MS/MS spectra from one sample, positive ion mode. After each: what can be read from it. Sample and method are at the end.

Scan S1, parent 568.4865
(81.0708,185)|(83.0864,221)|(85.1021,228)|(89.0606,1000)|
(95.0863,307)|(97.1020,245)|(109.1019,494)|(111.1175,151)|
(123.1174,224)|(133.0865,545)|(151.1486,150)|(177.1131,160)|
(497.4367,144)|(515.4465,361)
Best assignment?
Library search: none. No confident formula. Low-mass fragments fit 151.1486 C11H19+, 133.0865 C6H13O3+, 123.1174 C9H15+, 111.1175 C8H15+, 109.1019 C8H13+, 97.1020 C7H13+, 95.0863 C7H11+, 89.0606 C4H9O2+, 85.1021 C6H13+, 83.0864 C6H11+, 81.0708 C6H9+. Commonly read as 133.0865 (polyethylene glycol unit), 89.0606 (polyethylene glycol unit), though other structures fit. Retention time: 502 s.

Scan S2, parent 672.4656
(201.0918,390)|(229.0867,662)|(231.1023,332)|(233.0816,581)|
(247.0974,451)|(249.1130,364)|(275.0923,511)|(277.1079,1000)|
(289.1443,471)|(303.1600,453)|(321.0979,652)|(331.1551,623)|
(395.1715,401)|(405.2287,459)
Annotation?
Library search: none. No confident formula. Retention time: 502 s.

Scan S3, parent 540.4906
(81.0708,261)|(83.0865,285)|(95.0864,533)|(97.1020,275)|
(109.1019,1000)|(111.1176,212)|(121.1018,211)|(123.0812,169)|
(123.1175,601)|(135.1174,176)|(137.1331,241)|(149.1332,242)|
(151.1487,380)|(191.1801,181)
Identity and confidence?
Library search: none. Candidate ion formulas, none certain: C35H62N3O+ (93% of fragment height). Low-mass fragments fit 151.1487 C11H19+, 149.1332 C11H17+, 137.1331 C10H17+, 135.1174 C10H15+, 123.1175 C9H15+, 123.0812 C8H11O+, 121.1018 C9H13+, 111.1176 C8H15+, 109.1019 C8H13+, 97.1020 C7H13+, 95.0864 C7H11+, 83.0865 C6H11+, 81.0708 C6H9+. Retention time: 502 s.

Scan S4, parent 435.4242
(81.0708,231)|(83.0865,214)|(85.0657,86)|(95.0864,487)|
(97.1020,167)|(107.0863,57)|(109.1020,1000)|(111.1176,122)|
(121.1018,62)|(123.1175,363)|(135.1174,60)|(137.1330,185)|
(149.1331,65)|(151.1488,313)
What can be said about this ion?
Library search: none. No confident formula. Low-mass fragments fit 151.1488 C11H19+, 149.1331 C11H17+, 137.1330 C10H17+, 135.1174 C10H15+, 123.1175 C9H15+, 121.1018 C9H13+, 111.1176 C8H15+, 109.1020 C8H13+, 107.0863 C8H11+, 97.1020 C7H13+, 95.0864 C7H11+, 85.0657 C5H9O+, 83.0865 C6H11+, 81.0708 C6H9+. Retention time: 505 s.

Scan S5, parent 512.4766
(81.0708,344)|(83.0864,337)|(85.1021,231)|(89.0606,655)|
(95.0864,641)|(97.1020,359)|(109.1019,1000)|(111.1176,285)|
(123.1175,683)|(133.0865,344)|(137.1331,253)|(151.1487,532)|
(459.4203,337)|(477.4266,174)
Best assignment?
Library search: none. No confident formula. Low-mass fragments fit 151.1487 C11H19+, 137.1331 C10H17+, 133.0865 C6H13O3+, 123.1175 C9H15+, 111.1176 C8H15+, 109.1019 C8H13+, 97.1020 C7H13+, 95.0864 C7H11+, 89.0606 C4H9O2+, 85.1021 C6H13+, 83.0864 C6H11+, 81.0708 C6H9+. Commonly read as 133.0865 (polyethylene glycol unit), 89.0606 (polyethylene glycol unit), though other structures fit. Retention time: 506 s.

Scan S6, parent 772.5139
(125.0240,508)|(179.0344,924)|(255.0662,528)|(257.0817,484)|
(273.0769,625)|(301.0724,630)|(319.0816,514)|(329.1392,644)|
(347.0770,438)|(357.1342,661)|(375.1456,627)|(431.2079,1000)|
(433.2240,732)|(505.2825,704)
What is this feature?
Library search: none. No confident formula. Low-mass fragments fit 125.0240 C6H5O3+. Retention time: 507 s.

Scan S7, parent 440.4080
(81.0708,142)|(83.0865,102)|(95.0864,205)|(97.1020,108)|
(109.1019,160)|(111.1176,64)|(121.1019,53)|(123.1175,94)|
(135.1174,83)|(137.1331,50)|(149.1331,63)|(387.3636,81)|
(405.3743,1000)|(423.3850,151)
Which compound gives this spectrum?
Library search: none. No confident formula. Low-mass fragments fit 149.1331 C11H17+, 137.1331 C10H17+, 135.1174 C10H15+, 123.1175 C9H15+, 121.1019 C9H13+, 111.1176 C8H15+, 109.1019 C8H13+, 97.1020 C7H13+, 95.0864 C7H11+, 83.0865 C6H11+, 81.0708 C6H9+. Retention time: 509 s.

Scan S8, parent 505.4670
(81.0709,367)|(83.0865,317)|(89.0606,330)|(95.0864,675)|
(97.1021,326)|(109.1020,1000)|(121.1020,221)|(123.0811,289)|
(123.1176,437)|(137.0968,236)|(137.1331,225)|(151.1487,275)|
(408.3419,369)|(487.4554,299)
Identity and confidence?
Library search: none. No confident formula. Low-mass fragments fit 151.1487 C11H19+, 137.1331 C10H17+, 137.0968 C9H13O+, 123.1176 C9H15+, 123.0811 C8H11O+, 121.1020 C9H13+, 109.1020 C8H13+, 97.1021 C7H13+, 95.0864 C7H11+, 89.0606 C4H9O2+, 83.0865 C6H11+, 81.0709 C6H9+. Commonly read as 89.0606 (polyethylene glycol unit), though other structures fit. Retention time: 511 s.

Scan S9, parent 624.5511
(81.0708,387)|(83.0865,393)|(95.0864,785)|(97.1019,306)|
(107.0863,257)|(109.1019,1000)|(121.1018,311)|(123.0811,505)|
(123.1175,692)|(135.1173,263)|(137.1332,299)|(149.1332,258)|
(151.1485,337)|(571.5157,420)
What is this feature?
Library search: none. No confident formula. Low-mass fragments fit 151.1485 C11H19+, 149.1332 C11H17+, 137.1332 C10H17+, 135.1173 C10H15+, 123.1175 C9H15+, 123.0811 C8H11O+, 121.1018 C9H13+, 109.1019 C8H13+, 107.0863 C8H11+, 97.1019 C7H13+, 95.0864 C7H11+, 83.0865 C6H11+, 81.0708 C6H9+. Retention time: 511 s.

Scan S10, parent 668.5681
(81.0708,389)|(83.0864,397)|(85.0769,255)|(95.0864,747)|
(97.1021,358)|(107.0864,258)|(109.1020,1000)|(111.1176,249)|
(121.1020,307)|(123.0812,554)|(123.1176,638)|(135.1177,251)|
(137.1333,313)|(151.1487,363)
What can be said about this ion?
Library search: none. No confident formula. Low-mass fragments fit 151.1487 C11H19+, 137.1333 C10H17+, 135.1177 C10H15+, 123.1176 C9H15+, 123.0812 C8H11O+, 121.1020 C9H13+, 111.1176 C8H15+, 109.1020 C8H13+, 107.0864 C8H11+, 97.1021 C7H13+, 95.0864 C7H11+, 85.0769 C4H9N2+, 83.0864 C6H11+, 81.0708 C6H9+. Retention time: 512 s.

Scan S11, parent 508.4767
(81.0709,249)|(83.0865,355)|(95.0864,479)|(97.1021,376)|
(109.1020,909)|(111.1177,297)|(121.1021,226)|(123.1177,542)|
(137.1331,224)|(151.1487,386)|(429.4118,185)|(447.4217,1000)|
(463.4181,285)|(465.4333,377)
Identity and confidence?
Ion formula probably C32H62NO3+. Another ion of the same compound would help confirm this. Retention time: 513 s.
Fragment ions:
  81.0709 C6H9+
  83.0865 C6H11+
  95.0864 C7H11+
  97.1021 C7H13+
  109.1020 C8H13+
  111.1177 C8H15+
  121.1021 C9H13+
  123.1177 C9H15+
  137.1331 C10H17+
  151.1487 C11H19+
  429.4118 C30H53O+ loss of C2H9NO2
  447.4217 C30H55O2+ loss of C2H7NO
  463.4181 C30H55O3+ loss of C2H7N
  465.4333 C30H57O3+ loss of C2H5N

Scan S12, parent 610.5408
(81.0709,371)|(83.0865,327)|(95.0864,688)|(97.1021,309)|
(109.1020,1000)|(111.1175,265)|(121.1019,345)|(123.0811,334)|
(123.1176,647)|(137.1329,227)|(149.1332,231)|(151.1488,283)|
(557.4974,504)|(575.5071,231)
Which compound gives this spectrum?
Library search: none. Candidate ion formulas, none certain: C37H72NO5+ (93% of fragment height). Low-mass fragments fit 151.1488 C11H19+, 149.1332 C11H17+, 137.1329 C10H17+, 123.1176 C9H15+, 123.0811 C8H11O+, 121.1019 C9H13+, 111.1175 C8H15+, 109.1020 C8H13+, 97.1021 C7H13+, 95.0864 C7H11+, 83.0865 C6H11+, 81.0709 C6H9+. Retention time: 514 s.

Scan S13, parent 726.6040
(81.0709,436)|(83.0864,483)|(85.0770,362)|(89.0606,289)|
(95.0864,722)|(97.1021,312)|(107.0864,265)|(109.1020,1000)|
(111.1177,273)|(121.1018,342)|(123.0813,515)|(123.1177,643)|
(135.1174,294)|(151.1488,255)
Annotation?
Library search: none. Candidate ion formulas, none certain: C46H80NO5+ (95% of fragment height). Low-mass fragments fit 151.1488 C11H19+, 135.1174 C10H15+, 123.1177 C9H15+, 123.0813 C8H11O+, 121.1018 C9H13+, 111.1177 C8H15+, 109.1020 C8H13+, 107.0864 C8H11+, 97.1021 C7H13+, 95.0864 C7H11+, 89.0606 C4H9O2+, 85.0770 C4H9N2+, 83.0864 C6H11+, 81.0709 C6H9+. Commonly read as 89.0606 (polyethylene glycol unit), though other structures fit. Retention time: 515 s.

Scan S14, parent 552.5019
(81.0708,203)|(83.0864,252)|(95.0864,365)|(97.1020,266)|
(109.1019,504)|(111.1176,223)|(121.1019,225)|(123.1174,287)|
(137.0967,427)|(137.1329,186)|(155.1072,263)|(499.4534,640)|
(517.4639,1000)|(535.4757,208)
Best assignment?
Ion formula probably C34H66NO4+. Retention time: 516 s.
Fragment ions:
  81.0708 C6H9+
  83.0864 C6H11+
  95.0864 C7H11+
  97.1020 C7H13+
  109.1019 C8H13+
  111.1176 C8H15+
  121.1019 C9H13+
  123.1174 C9H15+
  137.0967 C9H13O+
  137.1329 C10H17+
  155.1072 C9H15O2+
  499.4534 C34H59O2+ loss of 2 H2O + NH3
  517.4639 C34H61O3+ loss of H2O + NH3
  535.4757 C34H63O4+ loss of NH3

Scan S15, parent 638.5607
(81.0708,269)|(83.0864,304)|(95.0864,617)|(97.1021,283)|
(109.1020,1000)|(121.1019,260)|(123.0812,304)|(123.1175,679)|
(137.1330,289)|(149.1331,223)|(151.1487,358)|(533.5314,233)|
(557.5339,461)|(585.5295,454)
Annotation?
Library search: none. No confident formula. Low-mass fragments fit 151.1487 C11H19+, 149.1331 C11H17+, 137.1330 C10H17+, 123.1175 C9H15+, 123.0812 C8H11O+, 121.1019 C9H13+, 109.1020 C8H13+, 97.1021 C7H13+, 95.0864 C7H11+, 83.0864 C6H11+, 81.0708 C6H9+. Retention time: 517 s.

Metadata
Listed for the study as a whole: Epicoccum, Bacillus
MS platform: Q Exactive
Preparation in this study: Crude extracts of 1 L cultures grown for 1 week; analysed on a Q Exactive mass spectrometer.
Study design: Crude extracts of fungal and bacterial strains isolated from citrus trees under high citrus greening (HLB) pressure were profiled by LC-MS. All strains inhibited Liberibacter crescens in vitro. The design has no replicated comparison groups.
This injection: time: 1 week; material: crude extract of culture
Data set: Florida Citrus Strains crude extracts - 02212020
Keywords: citrus
Repository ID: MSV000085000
